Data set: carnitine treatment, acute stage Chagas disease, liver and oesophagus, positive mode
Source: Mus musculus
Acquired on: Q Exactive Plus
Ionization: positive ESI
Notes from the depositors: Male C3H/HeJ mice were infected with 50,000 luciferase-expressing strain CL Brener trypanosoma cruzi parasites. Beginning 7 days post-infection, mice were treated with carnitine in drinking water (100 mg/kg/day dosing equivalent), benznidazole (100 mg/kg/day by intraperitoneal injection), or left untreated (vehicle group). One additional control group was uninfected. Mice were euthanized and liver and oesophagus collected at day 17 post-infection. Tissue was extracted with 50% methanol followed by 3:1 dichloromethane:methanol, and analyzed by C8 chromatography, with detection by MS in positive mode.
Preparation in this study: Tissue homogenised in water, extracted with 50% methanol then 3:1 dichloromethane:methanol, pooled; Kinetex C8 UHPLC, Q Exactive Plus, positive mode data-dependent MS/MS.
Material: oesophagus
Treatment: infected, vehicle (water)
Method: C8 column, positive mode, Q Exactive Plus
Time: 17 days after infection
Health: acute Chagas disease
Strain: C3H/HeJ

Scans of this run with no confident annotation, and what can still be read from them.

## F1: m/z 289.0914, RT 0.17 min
(57.071,348) C4H9+
(67.055,355) C5H7+
(79.055,308) C6H7+
(81.070,524) C6H9+
(91.054,462) C7H7+
(93.070,375) C7H9+
(95.086,535) C7H11+
(105.070,955) C8H9+
(107.085,271) C8H11+
(113.060,310) C6H9O2+
(117.070,390) C9H9+
(119.086,281) C9H11+
(121.101,279) C9H13+
(127.039,794) C6H7O3+
(131.085,536) C10H11+
(133.101,288) C10H13+
(287.236,999)
(287.273,288)
Identity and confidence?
Composition C12H17O8+; not identified further. Confidence 0.94.

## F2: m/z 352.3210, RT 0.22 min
(55.055,311) C4H7+
(67.055,392) C5H7+
(69.034,343) C4H5O+
(69.070,251) C5H9+
(70.066,143) C4H8N+
(72.081,999) C4H10N+
(81.070,398) C6H9+
(85.029,567) C4H5O2+
(90.092,256) C4H12NO+
(93.070,131) C7H9+
(95.086,372) C7H11+
(97.029,252) C5H5O2+
(98.976,299)
(145.101,122) C11H13+
(219.017,125)
(263.058,124)
(272.064,761)
(352.321,438) C22H42NO2+ (precursor)
Annotation?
Tentative composition C22H42NO2+. Confidence 0.57.

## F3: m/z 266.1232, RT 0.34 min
(69.034,112) C4H5O+
(70.066,142) C4H8N+
(85.029,105) C4H5O2+
(86.060,168) C4H8NO+
(87.044,282) C4H7O2+
(97.029,142) C5H5O2+
(98.060,336) C5H8NO+
(104.107,266) C5H14NO+
(116.071,179) C5H10NO2+
(122.071,868)
(136.062,132) C4H10NO4+
(137.046,378) C4H9O5+
(144.048,212)
(182.081,98) C9H12NO3+
(230.102,165) C10H16NO5+
(248.112,999) C10H18NO6+
(249.116,106)
(266.123,287) C10H20NO7+ (precursor)
Best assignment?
[M+H]+ of C10H19NO7; a weak lead is 1-[(3-carboxypropyl)amino]-1-deoxy-fructofuranose, O=C(O)CCCNCC1(O)OC(CO)C(O)C1O or something close to it. Likely class: Carboxylic acids and derivatives. Confidence 0.50.
Ranked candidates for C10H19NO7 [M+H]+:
- 1-[(3-carboxypropyl)amino]-1-deoxy-fructofuranose, O=C(O)CCCNCC1(O)OC(CO)C(O)C1O, p=0.37
- O=C(O)CCCNCC1(O)OCC(O)C(O)C1O, p=0.03
- not listed, p=0.60

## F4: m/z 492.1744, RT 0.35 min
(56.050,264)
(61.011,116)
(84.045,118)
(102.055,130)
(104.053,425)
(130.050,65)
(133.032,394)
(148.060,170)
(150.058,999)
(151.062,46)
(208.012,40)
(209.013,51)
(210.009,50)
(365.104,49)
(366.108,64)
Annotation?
Small ions: 130.050 C5H8NO3+, 102.055 C4H8NO2+, 84.045 C4H6NO+, 56.050 C3H6N+.

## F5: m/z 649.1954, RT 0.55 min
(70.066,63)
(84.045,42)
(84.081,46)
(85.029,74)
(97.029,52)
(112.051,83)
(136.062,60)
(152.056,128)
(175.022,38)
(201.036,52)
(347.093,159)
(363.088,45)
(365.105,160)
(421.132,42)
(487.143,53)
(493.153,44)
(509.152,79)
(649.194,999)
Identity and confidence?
Neutral losses: C6H10O5 to 487.143. Small ions: 97.029 C5H5O2+, 85.029 C4H5O2+, 84.081 C5H10N+, 84.045 C4H6NO+, 70.066 C4H8N+. Commonly read as 84.081 (lysine or pipecolate immonium), 84.045 (glutamate or glutamine fragment), 70.066 (proline immonium), though other structures fit.

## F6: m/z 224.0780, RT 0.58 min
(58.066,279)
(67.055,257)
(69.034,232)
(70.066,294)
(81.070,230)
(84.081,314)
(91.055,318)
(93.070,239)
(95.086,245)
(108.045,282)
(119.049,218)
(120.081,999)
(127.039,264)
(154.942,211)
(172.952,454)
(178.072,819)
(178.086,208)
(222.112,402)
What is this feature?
Neutral losses: CH2O2 to 178.072. Small ions: 120.081 C8H10N+, 108.045 C6H6NO+, 93.070 C7H9+, 91.055 C7H7+, 84.081 C5H10N+, 81.070 C6H9+, 70.066 C4H8N+, 69.034 C4H5O+, 58.066 C3H8N+. Commonly read as 120.081 (phenylalanine immonium), 91.055 (benzyl or tropylium), 84.081 (lysine or pipecolate immonium), though other structures fit.

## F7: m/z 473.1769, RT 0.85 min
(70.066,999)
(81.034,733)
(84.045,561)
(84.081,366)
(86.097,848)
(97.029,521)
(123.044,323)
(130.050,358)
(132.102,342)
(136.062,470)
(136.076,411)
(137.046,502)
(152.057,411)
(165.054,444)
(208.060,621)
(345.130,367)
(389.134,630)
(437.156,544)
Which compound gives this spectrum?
Small ions: 130.050 C5H8NO3+, 97.029 C5H5O2+, 86.097 C5H12N+, 84.081 C5H10N+, 84.045 C4H6NO+, 81.034 C5H5O+, 70.066 C4H8N+. Commonly read as 86.097 (leucine or isoleucine immonium), 84.081 (lysine or pipecolate immonium), 84.045 (glutamate or glutamine fragment), though other structures fit.

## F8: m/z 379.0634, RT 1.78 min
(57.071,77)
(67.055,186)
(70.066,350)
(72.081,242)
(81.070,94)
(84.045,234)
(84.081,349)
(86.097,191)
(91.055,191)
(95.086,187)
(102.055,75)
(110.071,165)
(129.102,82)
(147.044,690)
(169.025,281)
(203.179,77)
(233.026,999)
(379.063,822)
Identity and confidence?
Small ions: 110.071 C5H8N3+, 102.055 C4H8NO2+, 95.086 C7H11+, 91.055 C7H7+, 86.097 C5H12N+, 84.081 C5H10N+, 84.045 C4H6NO+, 81.070 C6H9+, 72.081 C4H10N+, 70.066 C4H8N+, 67.055 C5H7+, 57.071 C4H9+. Commonly read as 110.071 (histidine immonium), 91.055 (benzyl or tropylium), 86.097 (leucine or isoleucine immonium), though other structures fit.

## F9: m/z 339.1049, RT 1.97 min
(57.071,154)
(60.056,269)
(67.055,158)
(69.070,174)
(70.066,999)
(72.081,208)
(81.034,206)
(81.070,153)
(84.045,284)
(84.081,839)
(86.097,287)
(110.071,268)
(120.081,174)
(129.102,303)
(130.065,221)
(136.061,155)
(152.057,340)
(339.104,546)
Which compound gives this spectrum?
Small ions: 130.065 C9H8N+, 120.081 C8H10N+, 110.071 C5H8N3+, 86.097 C5H12N+, 84.081 C5H10N+, 84.045 C4H6NO+, 81.070 C6H9+, 81.034 C5H5O+, 72.081 C4H10N+, 70.066 C4H8N+, 69.070 C5H9+, 67.055 C5H7+, 57.071 C4H9+. Commonly read as 130.065 (indole methylene), 120.081 (phenylalanine immonium), 110.071 (histidine immonium), though other structures fit.

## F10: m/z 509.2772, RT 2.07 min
(56.050,122) C3H6N+
(70.066,940) C4H8N+
(72.081,267) C4H10N+
(81.034,118) C5H5O+
(84.045,396) C4H6NO+
(84.081,841) C5H10N+
(86.097,218) C5H12N+
(102.055,130) C4H8NO2+
(110.071,399) C5H8N3+
(112.051,135) C4H6N3O+
(112.112,793) C7H14N+
(129.102,292) C6H13N2O+
(129.139,519) C7H17N2+
(136.062,311)
(265.049,114)
(307.059,174)
(364.117,330)
(509.276,999) C28H37N4O5+ (precursor)
Which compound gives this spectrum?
Tentative composition C28H37N4O5+. Confidence 0.69.

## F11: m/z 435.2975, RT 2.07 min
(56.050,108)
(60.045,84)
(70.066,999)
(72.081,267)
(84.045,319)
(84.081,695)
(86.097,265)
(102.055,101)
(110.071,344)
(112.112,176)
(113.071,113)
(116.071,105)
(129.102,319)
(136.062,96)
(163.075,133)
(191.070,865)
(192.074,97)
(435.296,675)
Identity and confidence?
Small ions: 116.071 C5H10NO2+, 113.071 C5H9N2O+, 112.112 C7H14N+, 110.071 C5H8N3+, 102.055 C4H8NO2+, 86.097 C5H12N+, 84.081 C5H10N+, 84.045 C4H6NO+, 72.081 C4H10N+, 70.066 C4H8N+, 60.045 C2H6NO+, 56.050 C3H6N+. Commonly read as 110.071 (histidine immonium), 86.097 (leucine or isoleucine immonium), 84.081 (lysine or pipecolate immonium), though other structures fit.

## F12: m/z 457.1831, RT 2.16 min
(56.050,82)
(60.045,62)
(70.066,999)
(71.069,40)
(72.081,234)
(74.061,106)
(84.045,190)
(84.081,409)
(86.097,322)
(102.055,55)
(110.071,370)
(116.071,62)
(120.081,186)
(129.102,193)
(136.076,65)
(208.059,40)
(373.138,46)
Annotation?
Candidate ion formulas, none certain: C21H25N6O6+ (score 0.29, explains 97%). Small ions: 120.081 C8H10N+, 116.071 C5H10NO2+, 110.071 C5H8N3+, 102.055 C4H8NO2+, 86.097 C5H12N+, 84.081 C5H10N+, 84.045 C4H6NO+, 74.061 C3H8NO+, 72.081 C4H10N+, 70.066 C4H8N+, 60.045 C2H6NO+, 56.050 C3H6N+. Commonly read as 120.081 (phenylalanine immonium), 110.071 (histidine immonium), 86.097 (leucine or isoleucine immonium), though other structures fit.

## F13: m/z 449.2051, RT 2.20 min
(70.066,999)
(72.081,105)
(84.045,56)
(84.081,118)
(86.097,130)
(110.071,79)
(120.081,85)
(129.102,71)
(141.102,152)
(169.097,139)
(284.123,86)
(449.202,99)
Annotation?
Small ions: 120.081 C8H10N+, 110.071 C5H8N3+, 86.097 C5H12N+, 84.081 C5H10N+, 84.045 C4H6NO+, 72.081 C4H10N+, 70.066 C4H8N+. Commonly read as 70.066 (proline immonium), though other structures fit.

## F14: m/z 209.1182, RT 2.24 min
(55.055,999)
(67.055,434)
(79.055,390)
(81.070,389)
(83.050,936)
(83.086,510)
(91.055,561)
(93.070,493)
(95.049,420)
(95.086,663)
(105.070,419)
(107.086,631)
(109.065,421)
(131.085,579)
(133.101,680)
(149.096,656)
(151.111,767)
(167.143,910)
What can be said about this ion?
Small ions: 133.101 C10H13+, 131.085 C10H11+, 109.065 C7H9O+, 107.086 C8H11+, 105.070 C8H9+, 95.086 C7H11+, 95.049 C6H7O+, 93.070 C7H9+, 91.055 C7H7+, 83.086 C6H11+, 83.050 C5H7O+, 81.070 C6H9+, 79.055 C6H7+, 67.055 C5H7+, 55.055 C4H7+. Commonly read as 91.055 (benzyl or tropylium), though other structures fit.

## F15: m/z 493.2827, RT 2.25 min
(70.066,279) C4H8N+
(72.081,160) C4H10N+
(84.081,197) C5H10N+
(86.097,90) C5H12N+
(91.055,174) C7H7+
(98.097,147) C6H12N+
(100.076,131) C5H10NO+
(112.112,151) C7H14N+
(119.049,375) C8H7O+
(120.057,332) C8H8O+•
(145.028,79) C9H5O2+
(146.036,89) C7H4N3O+
(155.118,347) C8H15N2O+
(229.202,82) C11H25N4O+
(251.070,194)
(265.085,415)
(391.741,73)
(493.280,999) C28H37N4O4+ (precursor)
Best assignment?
C28H37N4O4+; most likely C28H36N4O4 as [M+H]+. No structure assigned. Confidence 0.75.
Ranked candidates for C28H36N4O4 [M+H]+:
- O=C1C2c3cc(ccc3OC2c2ccc(O)cc2)C2CC(O)=NCCCN1CCCCNCCCN2, p=0.24
- O=C1CC2NCCCNCCCCN(CCCN1)C(=O)C=Cc1ccc(O)c(c1)Oc1ccc2cc1, p=0.20
- O=C1CC2NCCCNCCCCN(CCCN1)C(=O)C1c3c(cccc32)OC1c1ccc(O)cc1, p=0.06
- O=C1CC2NCCCCNCCCN(CCCN1)C(=O)C1c3cc2ccc3OC1c1ccc(O)cc1, p=0.03
- not listed, p=0.47

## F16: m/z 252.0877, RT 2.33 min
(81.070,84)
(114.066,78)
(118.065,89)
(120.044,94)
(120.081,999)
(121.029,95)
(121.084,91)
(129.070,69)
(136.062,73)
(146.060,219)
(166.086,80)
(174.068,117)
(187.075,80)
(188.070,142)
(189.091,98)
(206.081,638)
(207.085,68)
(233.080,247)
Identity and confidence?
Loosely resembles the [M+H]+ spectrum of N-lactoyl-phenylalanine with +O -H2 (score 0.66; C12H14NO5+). Small ions: 120.081 C8H10N+, 118.065 C8H8N+, 114.066 C4H8N3O+, 81.070 C6H9+. Commonly read as 120.081 (phenylalanine immonium), though other structures fit.

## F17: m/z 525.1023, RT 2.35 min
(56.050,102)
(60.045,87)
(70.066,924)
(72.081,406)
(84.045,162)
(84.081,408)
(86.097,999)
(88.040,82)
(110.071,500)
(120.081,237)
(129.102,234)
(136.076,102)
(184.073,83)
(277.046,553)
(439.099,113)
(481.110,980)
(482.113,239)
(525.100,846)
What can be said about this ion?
Small ions: 120.081 C8H10N+, 110.071 C5H8N3+, 88.040 C3H6NO2+, 86.097 C5H12N+, 84.081 C5H10N+, 84.045 C4H6NO+, 72.081 C4H10N+, 70.066 C4H8N+, 60.045 C2H6NO+, 56.050 C3H6N+. Commonly read as 120.081 (phenylalanine immonium), 110.071 (histidine immonium), 84.081 (lysine or pipecolate immonium), though other structures fit.

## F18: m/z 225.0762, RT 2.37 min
(55.055,134) C4H7+
(67.055,138) C5H7+
(79.055,97) C6H7+
(81.070,163) C6H9+
(91.055,410) C7H7+
(93.070,112) C7H9+
(95.086,93) C7H11+
(105.070,91) C8H9+
(107.086,94) C8H11+
(119.049,407) C8H7O+
(125.096,85) C8H13O+
(147.044,371) C9H7O2+
(156.011,94)
(175.039,593) C10H7O3+
(189.003,123)
(192.041,202) C10H8O4+•
(207.065,999) C11H11O4+
(208.068,121)
Which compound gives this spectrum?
Tentatively Sinapic acid, COc1cc(C=CC(=O)O)cc(OC)c1O (C11H12O5, [M+H]+). Likely class: Cinnamic acids and derivatives. Confidence 0.53.
Ranked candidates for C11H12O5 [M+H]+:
- Sinapic acid, COc1cc(C=CC(=O)O)cc(OC)c1O, p=0.53
- not listed, p=0.47

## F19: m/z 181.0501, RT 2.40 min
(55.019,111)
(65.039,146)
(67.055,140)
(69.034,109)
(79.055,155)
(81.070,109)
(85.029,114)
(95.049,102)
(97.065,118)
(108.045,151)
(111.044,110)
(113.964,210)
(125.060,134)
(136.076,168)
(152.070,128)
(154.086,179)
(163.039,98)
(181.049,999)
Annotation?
Neutral losses: H2O to 163.039, C3H2O3 to 95.049. Small ions: 111.044 C6H7O2+, 108.045 C6H6NO+, 95.049 C6H7O+, 85.029 C4H5O2+, 79.055 C6H7+, 69.034 C4H5O+, 67.055 C5H7+, 65.039 C5H5+, 55.019 C3H3O+.

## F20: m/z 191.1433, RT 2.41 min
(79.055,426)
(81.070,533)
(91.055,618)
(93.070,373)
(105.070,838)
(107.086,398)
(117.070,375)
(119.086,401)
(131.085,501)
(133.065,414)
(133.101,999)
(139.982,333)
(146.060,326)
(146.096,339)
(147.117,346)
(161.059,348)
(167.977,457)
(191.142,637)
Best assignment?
Candidate ion formulas, none certain: C13H19O+ (score 0.86, explains 77%). Under C13H19O+: peaks explained: 147.117 C11H15+, 133.101 C10H13+, 133.065 C9H9O+, 131.085 C10H11+, 119.086 C9H11+, 117.070 C9H9+, 107.086 C8H11+, 105.070 C8H9+, 93.070 C7H9+, 91.055 C7H7+, 81.070 C6H9+, 79.055 C6H7+.

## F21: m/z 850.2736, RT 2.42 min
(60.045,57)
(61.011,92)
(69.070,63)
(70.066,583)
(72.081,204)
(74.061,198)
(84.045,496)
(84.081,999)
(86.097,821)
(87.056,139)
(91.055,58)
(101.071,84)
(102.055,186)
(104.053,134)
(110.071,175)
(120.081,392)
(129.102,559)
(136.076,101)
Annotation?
Small ions: 120.081 C8H10N+, 110.071 C5H8N3+, 102.055 C4H8NO2+, 101.071 C4H9N2O+, 91.055 C7H7+, 87.056 C3H7N2O+, 86.097 C5H12N+, 84.081 C5H10N+, 84.045 C4H6NO+, 74.061 C3H8NO+, 72.081 C4H10N+, 70.066 C4H8N+, 69.070 C5H9+, 60.045 C2H6NO+. Commonly read as 120.081 (phenylalanine immonium), 110.071 (histidine immonium), 86.097 (leucine or isoleucine immonium), though other structures fit.

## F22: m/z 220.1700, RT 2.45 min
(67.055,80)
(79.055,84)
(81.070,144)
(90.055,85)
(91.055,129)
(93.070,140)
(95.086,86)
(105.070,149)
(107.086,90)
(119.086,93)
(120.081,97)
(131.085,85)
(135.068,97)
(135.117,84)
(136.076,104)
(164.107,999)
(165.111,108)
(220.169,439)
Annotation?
Candidate ion formulas, none certain: C14H22NO+ (score 0.46, explains 79%). Small ions: 136.076 C8H10NO+, 135.117 C10H15+, 131.085 C10H11+, 120.081 C8H10N+, 119.086 C9H11+, 107.086 C8H11+, 105.070 C8H9+, 95.086 C7H11+, 93.070 C7H9+, 91.055 C7H7+, 81.070 C6H9+, 79.055 C6H7+, 67.055 C5H7+.

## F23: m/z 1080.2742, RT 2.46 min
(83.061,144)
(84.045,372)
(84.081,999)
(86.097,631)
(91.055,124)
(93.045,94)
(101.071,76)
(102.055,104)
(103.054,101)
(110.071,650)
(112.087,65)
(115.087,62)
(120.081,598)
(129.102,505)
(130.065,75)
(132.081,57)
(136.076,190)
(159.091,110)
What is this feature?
Small ions: 159.091 C10H11N2+, 132.081 C9H10N+, 130.065 C9H8N+, 120.081 C8H10N+, 115.087 C5H11N2O+, 112.087 C5H10N3+, 110.071 C5H8N3+, 103.054 C8H7+, 102.055 C4H8NO2+, 101.071 C4H9N2O+, 93.045 C5H5N2+, 91.055 C7H7+, 86.097 C5H12N+, 84.081 C5H10N+, 84.045 C4H6NO+, 83.061 C4H7N2+. Commonly read as 120.081 (phenylalanine immonium), 110.071 (histidine immonium), 86.097 (leucine or isoleucine immonium), though other structures fit.

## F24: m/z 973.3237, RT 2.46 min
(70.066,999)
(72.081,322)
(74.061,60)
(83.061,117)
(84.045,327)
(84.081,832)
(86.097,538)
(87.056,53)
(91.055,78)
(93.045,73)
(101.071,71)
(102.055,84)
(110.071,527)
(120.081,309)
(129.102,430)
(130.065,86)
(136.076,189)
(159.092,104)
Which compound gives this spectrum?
Small ions: 159.092 C10H11N2+, 130.065 C9H8N+, 120.081 C8H10N+, 110.071 C5H8N3+, 102.055 C4H8NO2+, 101.071 C4H9N2O+, 93.045 C5H5N2+, 91.055 C7H7+, 87.056 C3H7N2O+, 86.097 C5H12N+, 84.081 C5H10N+, 84.045 C4H6NO+, 83.061 C4H7N2+, 74.061 C3H8NO+, 72.081 C4H10N+, 70.066 C4H8N+. Commonly read as 120.081 (phenylalanine immonium), 110.071 (histidine immonium), 86.097 (leucine or isoleucine immonium), though other structures fit.

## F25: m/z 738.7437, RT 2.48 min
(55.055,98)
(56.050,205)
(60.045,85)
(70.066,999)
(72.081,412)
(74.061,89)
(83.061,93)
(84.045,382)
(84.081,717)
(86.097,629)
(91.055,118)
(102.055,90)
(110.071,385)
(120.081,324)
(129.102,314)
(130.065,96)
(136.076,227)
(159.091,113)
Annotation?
Candidate ion formulas, none certain: C46H96N3O3+ (score 0.12, explains 100%). Small ions: 159.091 C10H11N2+, 130.065 C9H8N+, 120.081 C8H10N+, 110.071 C5H8N3+, 102.055 C4H8NO2+, 91.055 C7H7+, 86.097 C5H12N+, 84.081 C5H10N+, 84.045 C4H6NO+, 83.061 C4H7N2+, 74.061 C3H8NO+, 72.081 C4H10N+, 70.066 C4H8N+, 60.045 C2H6NO+, 56.050 C3H6N+, 55.055 C4H7+. Commonly read as 120.081 (phenylalanine immonium), 110.071 (histidine immonium), 86.097 (leucine or isoleucine immonium), though other structures fit.
